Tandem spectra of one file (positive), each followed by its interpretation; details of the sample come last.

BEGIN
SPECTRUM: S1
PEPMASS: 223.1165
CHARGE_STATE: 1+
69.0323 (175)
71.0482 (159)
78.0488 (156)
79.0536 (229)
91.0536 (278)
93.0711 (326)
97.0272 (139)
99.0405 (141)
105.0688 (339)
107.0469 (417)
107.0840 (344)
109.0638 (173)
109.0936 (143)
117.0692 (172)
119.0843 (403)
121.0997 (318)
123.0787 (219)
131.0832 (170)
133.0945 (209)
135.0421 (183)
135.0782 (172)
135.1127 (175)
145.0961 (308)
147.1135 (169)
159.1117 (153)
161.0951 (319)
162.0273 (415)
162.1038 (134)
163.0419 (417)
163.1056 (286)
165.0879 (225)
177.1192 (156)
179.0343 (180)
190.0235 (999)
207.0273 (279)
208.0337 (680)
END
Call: No confident formula. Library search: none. Retention 276 s.

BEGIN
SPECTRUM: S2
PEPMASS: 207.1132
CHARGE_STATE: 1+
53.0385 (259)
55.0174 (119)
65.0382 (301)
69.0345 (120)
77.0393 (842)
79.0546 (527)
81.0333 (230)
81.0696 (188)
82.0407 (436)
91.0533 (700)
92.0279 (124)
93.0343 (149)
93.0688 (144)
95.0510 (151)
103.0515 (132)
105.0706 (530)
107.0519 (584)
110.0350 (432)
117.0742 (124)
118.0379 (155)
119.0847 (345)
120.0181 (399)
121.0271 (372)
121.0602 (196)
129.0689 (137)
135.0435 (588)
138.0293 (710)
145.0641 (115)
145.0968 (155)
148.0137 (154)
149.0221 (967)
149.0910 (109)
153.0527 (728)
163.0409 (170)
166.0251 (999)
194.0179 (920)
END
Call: By mass alone: 81.0696 C6H9+, 79.0546 C6H7+, 69.0345 C4H5O+, 65.0382 C5H5+, 55.0174 C3H3O+, 53.0385 C4H5+. No confident formula. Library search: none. Retention 284 s.

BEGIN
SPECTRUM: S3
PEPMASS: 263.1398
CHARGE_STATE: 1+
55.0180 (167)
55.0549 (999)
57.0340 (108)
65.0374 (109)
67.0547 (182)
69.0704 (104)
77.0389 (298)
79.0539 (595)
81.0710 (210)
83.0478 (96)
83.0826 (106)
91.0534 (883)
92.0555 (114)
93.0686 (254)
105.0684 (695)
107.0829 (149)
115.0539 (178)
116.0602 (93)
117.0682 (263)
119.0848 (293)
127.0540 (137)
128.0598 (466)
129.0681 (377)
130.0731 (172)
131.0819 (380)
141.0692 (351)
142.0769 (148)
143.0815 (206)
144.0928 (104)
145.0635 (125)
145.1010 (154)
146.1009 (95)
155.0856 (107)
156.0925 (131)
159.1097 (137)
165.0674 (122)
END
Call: By mass alone: 155.0856 C12H11+, 141.0692 C11H9+, 127.0540 C10H7+, 115.0539 C9H7+, 81.0710 C6H9+, 79.0539 C6H7+, 77.0389 C6H5+, 69.0704 C5H9+, 67.0547 C5H7+, 57.0340 C3H5O+, 55.0549 C4H7+, 55.0180 C3H3O+. Ranked ion formulas (unconfirmed): C11H23N2O3S+ (score 0.12, explains 87%); C14H19N2O3+ (score 0.10, explains 91%); C17H20NaO+ (score 0.09, explains 100%). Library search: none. Retention 294 s.

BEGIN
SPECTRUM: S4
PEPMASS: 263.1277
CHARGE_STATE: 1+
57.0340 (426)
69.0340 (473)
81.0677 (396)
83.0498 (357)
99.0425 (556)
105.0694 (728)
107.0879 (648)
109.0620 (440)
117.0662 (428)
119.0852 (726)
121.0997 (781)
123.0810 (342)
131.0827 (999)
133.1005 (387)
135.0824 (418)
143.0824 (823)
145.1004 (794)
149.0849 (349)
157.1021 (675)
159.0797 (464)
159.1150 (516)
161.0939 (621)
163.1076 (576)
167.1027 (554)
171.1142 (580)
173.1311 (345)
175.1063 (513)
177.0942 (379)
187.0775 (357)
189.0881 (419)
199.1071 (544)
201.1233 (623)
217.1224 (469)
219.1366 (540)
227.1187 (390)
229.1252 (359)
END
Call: Composition C15H19O4+; not identified further. Much of the strong signal is not assigned to this ion. Retention 275 s.

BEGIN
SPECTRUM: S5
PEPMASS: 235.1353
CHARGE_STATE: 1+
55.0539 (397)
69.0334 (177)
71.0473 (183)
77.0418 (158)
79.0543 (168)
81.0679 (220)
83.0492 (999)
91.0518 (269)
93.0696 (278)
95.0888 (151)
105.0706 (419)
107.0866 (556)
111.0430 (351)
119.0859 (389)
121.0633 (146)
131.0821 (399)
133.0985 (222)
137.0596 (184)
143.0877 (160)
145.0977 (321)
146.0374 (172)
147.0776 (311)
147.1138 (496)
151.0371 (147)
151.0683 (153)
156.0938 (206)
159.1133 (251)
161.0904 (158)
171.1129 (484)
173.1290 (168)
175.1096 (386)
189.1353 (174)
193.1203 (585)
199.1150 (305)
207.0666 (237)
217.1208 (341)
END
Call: Neutral losses: 2 H2O to 199.1150. By mass alone: 119.0859 C9H11+, 107.0866 C8H11+, 55.0539 C4H7+. No confident formula. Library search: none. Retention 278 s.

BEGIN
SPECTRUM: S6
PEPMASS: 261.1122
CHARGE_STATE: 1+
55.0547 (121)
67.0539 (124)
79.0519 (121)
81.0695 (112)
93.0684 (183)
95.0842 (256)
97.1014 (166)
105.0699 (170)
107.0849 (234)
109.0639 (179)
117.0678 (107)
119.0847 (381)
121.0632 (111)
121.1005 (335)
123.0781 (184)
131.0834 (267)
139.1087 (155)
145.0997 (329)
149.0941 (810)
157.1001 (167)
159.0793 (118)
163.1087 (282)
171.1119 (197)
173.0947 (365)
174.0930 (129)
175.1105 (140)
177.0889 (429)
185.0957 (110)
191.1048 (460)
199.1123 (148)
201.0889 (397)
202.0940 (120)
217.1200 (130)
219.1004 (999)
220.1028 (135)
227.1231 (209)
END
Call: Best ion formula, uncertain: C15H17O4+. Retention 296 s.
Peaks:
55.0547 C4H7+
67.0539 C5H7+
81.0695 C6H9+
93.0684 C7H9+
95.0842 C7H11+
97.1014 C7H13+
105.0699 C8H9+
107.0849 C8H11+
109.0639 C7H9O+
117.0678 C9H9+
119.0847 C9H11+
121.0632 C8H9O+
149.0941 C10H13O+
157.1001 C12H13+
159.0793 C11H11O+
173.0947 C12H13O+
175.1105 C12H15O+
177.0889 C11H13O2+
185.0957 C13H13O+
191.1048 C12H15O2+
199.1123 C14H15O+
201.0889 C13H13O2+
217.1200 C14H17O2+
219.1004 C13H15O3+

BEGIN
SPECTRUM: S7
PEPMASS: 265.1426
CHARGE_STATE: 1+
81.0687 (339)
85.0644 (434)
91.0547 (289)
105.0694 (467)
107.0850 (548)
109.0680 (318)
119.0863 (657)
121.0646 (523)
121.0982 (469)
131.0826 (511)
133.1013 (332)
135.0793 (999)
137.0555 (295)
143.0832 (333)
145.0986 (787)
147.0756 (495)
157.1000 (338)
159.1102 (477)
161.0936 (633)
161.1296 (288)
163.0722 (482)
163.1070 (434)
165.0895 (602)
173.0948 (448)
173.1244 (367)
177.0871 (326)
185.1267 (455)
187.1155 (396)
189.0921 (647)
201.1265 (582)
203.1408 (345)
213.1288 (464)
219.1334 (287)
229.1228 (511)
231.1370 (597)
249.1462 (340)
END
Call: Ion C15H21O4+, likely [M+H]+ of C15H20O4; structure open. Retention 261 s.

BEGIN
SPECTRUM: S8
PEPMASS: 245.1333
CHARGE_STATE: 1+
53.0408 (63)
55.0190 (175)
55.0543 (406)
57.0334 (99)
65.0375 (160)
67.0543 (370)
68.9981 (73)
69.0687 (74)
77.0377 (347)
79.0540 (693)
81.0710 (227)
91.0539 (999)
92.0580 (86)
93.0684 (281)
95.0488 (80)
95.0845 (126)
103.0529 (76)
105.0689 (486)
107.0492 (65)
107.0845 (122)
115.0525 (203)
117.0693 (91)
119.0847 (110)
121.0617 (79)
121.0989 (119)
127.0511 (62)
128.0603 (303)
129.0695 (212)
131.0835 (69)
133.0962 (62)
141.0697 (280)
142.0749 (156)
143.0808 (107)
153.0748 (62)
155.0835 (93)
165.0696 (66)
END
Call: By mass alone: 141.0697 C11H9+, 117.0693 C9H9+, 91.0539 C7H7+, 81.0710 C6H9+, 79.0540 C6H7+, 69.0687 C5H9+, 67.0543 C5H7+, 57.0334 C3H5O+, 55.0543 C4H7+, 55.0190 C3H3O+. Commonly read as 91.0539 (benzyl or tropylium), though other structures fit. Ranked ion formulas (unconfirmed): C19H17+ (score 0.23, explains 86%); C16H21S+ (score 0.14, explains 86%). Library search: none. Retention 300 s.

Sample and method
Organism or sample type: Sarcandra hainanensis
Mass spectrometer: 6520B Q-TOF LC/MS
Preparation in this study: Plant extract analysed by UPLC-MS/MS on an Agilent 6520B Q-TOF in positive mode, with separate acquisitions for precursor ranges 200-400, 400-600 and 600-1000.
Run details: material: plant extract
Project: UPLC-MS/MS data of Sarcandra hainanensis extract
